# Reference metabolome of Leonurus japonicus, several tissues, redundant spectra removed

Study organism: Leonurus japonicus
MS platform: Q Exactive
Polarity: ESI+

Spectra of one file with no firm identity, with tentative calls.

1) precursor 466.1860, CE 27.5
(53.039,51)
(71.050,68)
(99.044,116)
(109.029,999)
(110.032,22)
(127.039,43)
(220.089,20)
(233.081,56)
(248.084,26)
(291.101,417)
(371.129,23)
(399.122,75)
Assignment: Fragments with one fitting formula: 109.029 C6H5O2+, 99.044 C5H7O2+. Formula candidates: C18H32N3O9S+ 0.08.

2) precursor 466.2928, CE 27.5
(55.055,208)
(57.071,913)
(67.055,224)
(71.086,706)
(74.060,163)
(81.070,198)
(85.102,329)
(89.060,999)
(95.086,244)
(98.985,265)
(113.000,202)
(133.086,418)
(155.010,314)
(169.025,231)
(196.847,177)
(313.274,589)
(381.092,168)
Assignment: A weak lead: LPE 17:1, C22H44NO7P, [M+H]+.
Fragment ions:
  55.055 C4H7+
  57.071 C4H9+
  67.055 C5H7+
  71.086 C5H11+
  74.060 C3H8NO+
  81.070 C6H9+
  85.102 C6H13+
  89.060 C4H9O2+
  95.086 C7H11+
  98.985 H4O4P+
  113.000 CH6O4P+
  133.086 C6H13O3+
  155.010 C3H8O5P+
  169.025 C4H10O5P+
  313.274 C19H37O3+

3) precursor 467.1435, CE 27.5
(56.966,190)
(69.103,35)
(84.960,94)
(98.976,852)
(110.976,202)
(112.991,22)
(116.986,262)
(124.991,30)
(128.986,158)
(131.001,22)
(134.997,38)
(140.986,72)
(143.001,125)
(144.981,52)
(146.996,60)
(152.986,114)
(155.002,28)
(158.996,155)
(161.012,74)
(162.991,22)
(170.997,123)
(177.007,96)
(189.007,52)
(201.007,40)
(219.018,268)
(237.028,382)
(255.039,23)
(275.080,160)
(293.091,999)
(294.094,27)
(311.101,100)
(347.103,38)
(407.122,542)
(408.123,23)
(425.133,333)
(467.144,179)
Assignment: Reads as calcium adduct ion (CaC17H31O12+).

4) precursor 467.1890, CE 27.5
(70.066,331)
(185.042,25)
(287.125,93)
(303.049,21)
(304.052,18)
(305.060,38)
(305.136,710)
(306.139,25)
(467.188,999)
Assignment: Precursor loses C6H10O5 to 305.136, C6H12O6 to 287.125.

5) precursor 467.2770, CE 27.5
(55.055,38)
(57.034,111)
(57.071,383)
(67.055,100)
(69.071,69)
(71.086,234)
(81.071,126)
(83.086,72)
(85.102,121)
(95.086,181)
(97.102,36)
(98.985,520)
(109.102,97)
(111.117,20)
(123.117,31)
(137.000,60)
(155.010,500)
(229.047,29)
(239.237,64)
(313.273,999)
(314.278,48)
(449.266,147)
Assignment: Best ion formula, uncertain: C22H44O8P+. Likely class: Glycerophospholipids.
Fragment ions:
  57.034 C3H5O+
  57.071 C4H9+
  67.055 C5H7+
  69.071 C5H9+
  71.086 C5H11+
  81.071 C6H9+
  83.086 C6H11+
  85.102 C6H13+
  95.086 C7H11+
  98.985 H4O4P+
  109.102 C8H13+
  137.000 C3H6O4P+
  155.010 C3H8O5P+
  239.237 C16H31O+
  313.273 C19H37O3+
  449.266 C22H42O7P+ loss of H2O

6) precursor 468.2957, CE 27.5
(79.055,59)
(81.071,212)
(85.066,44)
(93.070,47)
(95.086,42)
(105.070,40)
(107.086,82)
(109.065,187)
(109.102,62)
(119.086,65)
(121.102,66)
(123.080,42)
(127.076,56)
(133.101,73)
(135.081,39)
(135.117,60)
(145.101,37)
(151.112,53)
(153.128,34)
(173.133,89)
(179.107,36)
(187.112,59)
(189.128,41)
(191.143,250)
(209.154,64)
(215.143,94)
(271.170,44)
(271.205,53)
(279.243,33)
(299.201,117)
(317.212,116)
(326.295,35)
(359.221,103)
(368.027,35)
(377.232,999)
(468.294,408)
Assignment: Best ion formula, uncertain: C25H42NO7+.
Fragment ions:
  79.055 C6H7+
  81.071 C6H9+
  85.066 C5H9O+
  93.070 C7H9+
  95.086 C7H11+
  105.070 C8H9+
  107.086 C8H11+
  109.065 C7H9O+
  109.102 C8H13+
  119.086 C9H11+
  121.102 C9H13+
  123.080 C8H11O+
  127.076 C7H11O2+
  133.101 C10H13+
  135.117 C10H15+
  151.112 C10H15O+
  173.133 C13H17+
  187.112 C13H15O+
  189.128 C13H17O+
  191.143 C13H19O+
  209.154 C13H21O2+
  215.143 C15H19O+
  271.205 C19H27O+
  317.212 C20H29O3+
  359.221 C22H31O4+
  377.232 C22H33O5+ loss of C3H9NO2
  468.294 precursor

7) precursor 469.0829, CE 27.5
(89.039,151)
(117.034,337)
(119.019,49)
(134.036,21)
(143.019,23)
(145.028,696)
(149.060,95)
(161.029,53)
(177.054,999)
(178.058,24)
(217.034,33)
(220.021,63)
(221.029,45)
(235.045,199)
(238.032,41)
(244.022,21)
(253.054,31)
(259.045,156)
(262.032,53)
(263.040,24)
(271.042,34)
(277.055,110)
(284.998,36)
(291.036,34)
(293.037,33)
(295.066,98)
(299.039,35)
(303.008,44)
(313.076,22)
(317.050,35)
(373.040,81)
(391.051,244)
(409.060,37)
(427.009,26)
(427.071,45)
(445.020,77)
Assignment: Likely formula C20H21ClN2O7S ([M+H]+, ion C20H22ClN2O7S+).
Candidates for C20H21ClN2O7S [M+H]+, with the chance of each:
  COc1cc(C=CC(=O)OCC(=O)Nc2cc(S(=O)(=O)N(C)C)ccc2Cl)ccc1O (29%)
  COc1cc(C=CC(=O)OCC(=O)Nc2ccc(Cl)c(S(=O)(=O)N(C)C)c2)ccc1O (19%)
  something else (52%)
Fragment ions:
  89.039 C7H5+
  117.034 C8H5O+
  145.028 C9H5O2+
  149.060 C9H9O2+
  177.054 C10H9O3+
  235.045 C15H9NS+•
  238.032 C14H8NOS+
  259.045 C17H9NS+•
  277.055 C17H11NOS+•
  373.040 C18H14ClN2O3S+ loss of C2H8O4
  391.051 C18H16ClN2O4S+ loss of C2H6O3

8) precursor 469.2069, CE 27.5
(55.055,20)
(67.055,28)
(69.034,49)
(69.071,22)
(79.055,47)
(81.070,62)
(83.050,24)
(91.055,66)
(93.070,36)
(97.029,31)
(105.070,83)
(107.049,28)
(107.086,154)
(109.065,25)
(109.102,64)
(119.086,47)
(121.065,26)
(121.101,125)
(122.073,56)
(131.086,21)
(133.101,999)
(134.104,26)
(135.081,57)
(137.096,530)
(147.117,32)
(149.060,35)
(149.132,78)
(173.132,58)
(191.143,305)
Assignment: Best ion formula, uncertain: C23H33O10+.
Fragment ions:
  69.034 C4H5O+
  79.055 C6H7+
  81.070 C6H9+
  91.055 C7H7+
  105.070 C8H9+
  107.086 C8H11+
  109.102 C8H13+
  119.086 C9H11+
  121.101 C9H13+
  133.101 C10H13+
  135.081 C9H11O+
  137.096 C9H13O+
  149.132 C11H17+
  173.132 C13H17+
  191.143 C13H19O+

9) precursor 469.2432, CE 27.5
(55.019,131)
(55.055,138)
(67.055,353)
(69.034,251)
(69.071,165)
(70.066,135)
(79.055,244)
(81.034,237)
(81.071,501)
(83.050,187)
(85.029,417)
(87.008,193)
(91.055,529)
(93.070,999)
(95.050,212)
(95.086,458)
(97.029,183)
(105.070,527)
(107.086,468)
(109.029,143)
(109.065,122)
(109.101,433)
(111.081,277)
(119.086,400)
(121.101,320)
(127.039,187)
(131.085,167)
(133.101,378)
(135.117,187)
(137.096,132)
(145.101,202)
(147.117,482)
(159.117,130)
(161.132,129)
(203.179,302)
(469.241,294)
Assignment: Fragments with one fitting formula: 161.132 C12H17+, 159.117 C12H15+, 147.117 C11H15+, 145.101 C11H13+, 137.096 C9H13O+, 135.117 C10H15+, 133.101 C10H13+, 131.085 C10H11+, 127.039 C6H7O3+, 121.101 C9H13+, 119.086 C9H11+, 111.081 C7H11O+, 109.101 C8H13+, 109.065 C7H9O+, 109.029 C6H5O2+, 107.086 C8H11+, 105.070 C8H9+, 97.029 C5H5O2+, 95.086 C7H11+, 95.050 C6H7O+, 93.070 C7H9+, 91.055 C7H7+, 87.008 C3H3O3+, 85.029 C4H5O2+, 83.050 C5H7O+, 81.071 C6H9+, 81.034 C5H5O+, 79.055 C6H7+. Often a marker: 91.055 (benzyl or tropylium); isomers are possible.

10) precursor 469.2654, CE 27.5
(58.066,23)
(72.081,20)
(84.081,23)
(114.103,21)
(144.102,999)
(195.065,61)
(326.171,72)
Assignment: Fragments with one fitting formula: 144.102 C7H14NO2+. Formula candidates: C22H37N4O7+ 0.19.

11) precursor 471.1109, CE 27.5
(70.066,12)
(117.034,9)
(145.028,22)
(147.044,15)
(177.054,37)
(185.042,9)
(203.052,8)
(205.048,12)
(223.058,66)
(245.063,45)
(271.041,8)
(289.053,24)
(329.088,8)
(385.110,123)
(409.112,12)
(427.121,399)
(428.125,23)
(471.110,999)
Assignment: Best ion formula, uncertain: C18H24NaO13+.
Fragment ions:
  145.028 C9H5O2+
  177.054 C10H9O3+
  223.058 C9H12NaO5+
  245.063 C8H14NaO7+
  289.053 C9H14NaO9+
  385.110 C15H22NaO10+ loss of C3H2O3
  427.121 C17H24NaO11+ loss of CO2
  471.110 precursor

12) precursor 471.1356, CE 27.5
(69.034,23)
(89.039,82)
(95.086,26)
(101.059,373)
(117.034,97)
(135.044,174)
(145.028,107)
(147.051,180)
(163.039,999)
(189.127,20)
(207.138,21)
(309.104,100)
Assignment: Fragments with one fitting formula: 89.039 C7H5+. Formula candidates: C18H23N4O11+ 0.46.

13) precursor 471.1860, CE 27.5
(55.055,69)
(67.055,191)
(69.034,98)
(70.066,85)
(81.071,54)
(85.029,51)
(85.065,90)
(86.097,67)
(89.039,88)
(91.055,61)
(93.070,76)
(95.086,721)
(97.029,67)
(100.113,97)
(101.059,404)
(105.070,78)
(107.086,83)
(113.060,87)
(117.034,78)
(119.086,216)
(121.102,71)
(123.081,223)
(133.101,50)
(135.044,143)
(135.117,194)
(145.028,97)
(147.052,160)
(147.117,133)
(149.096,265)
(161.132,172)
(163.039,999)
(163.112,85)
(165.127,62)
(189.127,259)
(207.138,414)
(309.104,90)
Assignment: Best ion formula, uncertain: C22H31O11+.
Fragment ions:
  55.055 C4H7+
  67.055 C5H7+
  69.034 C4H5O+
  81.071 C6H9+
  85.029 C4H5O2+
  85.065 C5H9O+
  89.039 C7H5+
  91.055 C7H7+
  93.070 C7H9+
  95.086 C7H11+
  97.029 C5H5O2+
  105.070 C8H9+
  107.086 C8H11+
  113.060 C6H9O2+
  117.034 C8H5O+
  119.086 C9H11+
  121.102 C9H13+
  123.081 C8H11O+
  133.101 C10H13+
  135.044 C8H7O2+
  135.117 C10H15+
  145.028 C9H5O2+
  147.117 C11H15+
  149.096 C10H13O+
  161.132 C12H17+
  163.039 C9H7O3+
  163.112 C11H15O+
  165.127 C11H17O+
  189.127 C13H17O+
  207.138 C13H19O2+

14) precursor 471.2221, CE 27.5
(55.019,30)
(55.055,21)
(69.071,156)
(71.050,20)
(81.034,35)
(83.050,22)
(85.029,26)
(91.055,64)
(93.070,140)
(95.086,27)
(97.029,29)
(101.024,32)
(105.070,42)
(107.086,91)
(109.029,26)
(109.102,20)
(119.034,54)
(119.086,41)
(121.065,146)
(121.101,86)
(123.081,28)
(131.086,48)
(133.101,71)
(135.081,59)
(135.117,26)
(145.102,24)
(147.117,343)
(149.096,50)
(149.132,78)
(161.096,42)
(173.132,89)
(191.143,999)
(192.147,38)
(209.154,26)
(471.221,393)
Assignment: Best ion formula, uncertain: C23H35O10+.
Fragment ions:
  69.071 C5H9+
  91.055 C7H7+
  93.070 C7H9+
  105.070 C8H9+
  107.086 C8H11+
  119.034 C4H7O4+
  119.086 C9H11+
  121.065 C8H9O+
  121.101 C9H13+
  131.086 C10H11+
  133.101 C10H13+
  135.081 C9H11O+
  147.117 C11H15+
  149.096 C10H13O+
  149.132 C11H17+
  161.096 C11H13O+
  173.132 C13H17+
  191.143 C13H19O+
  471.221 precursor

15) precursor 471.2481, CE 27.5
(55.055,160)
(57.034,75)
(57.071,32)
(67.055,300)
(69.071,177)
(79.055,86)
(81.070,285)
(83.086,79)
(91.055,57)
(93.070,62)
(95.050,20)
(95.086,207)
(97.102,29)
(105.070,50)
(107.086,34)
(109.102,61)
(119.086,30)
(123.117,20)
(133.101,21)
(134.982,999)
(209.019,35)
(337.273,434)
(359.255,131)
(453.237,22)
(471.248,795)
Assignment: [M+Na]+ of C22H41O7P; a weak lead is CCCCCC=CCC=CCCCCCCCC(=O)OCC(O)COP(=O)(O)OC or something close to it.
Candidates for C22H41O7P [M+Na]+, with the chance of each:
  CCCCCC=CCC=CCCCCCCCC(=O)OCC(O)COP(=O)(O)OC (57%)
  CCCCCC=CCC=CCCCCCCCC(=O)OC(CO)COP(=O)(O)OC (in silico) (4%)
  something else (39%)
Fragment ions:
  55.055 C4H7+
  57.034 C3H5O+
  67.055 C5H7+
  69.071 C5H9+
  79.055 C6H7+
  81.070 C6H9+
  83.086 C6H11+
  91.055 C7H7+
  93.070 C7H9+
  95.086 C7H11+
  105.070 C8H9+
  109.102 C8H13+
  134.982 CH5NaO4P+
  337.273 C21H37O3+
  471.248 precursor

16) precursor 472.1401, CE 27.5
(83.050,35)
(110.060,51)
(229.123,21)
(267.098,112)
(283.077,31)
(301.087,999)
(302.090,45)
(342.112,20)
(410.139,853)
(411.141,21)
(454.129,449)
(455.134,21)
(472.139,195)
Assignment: Fragments with one fitting formula: 110.060 C6H8NO+.
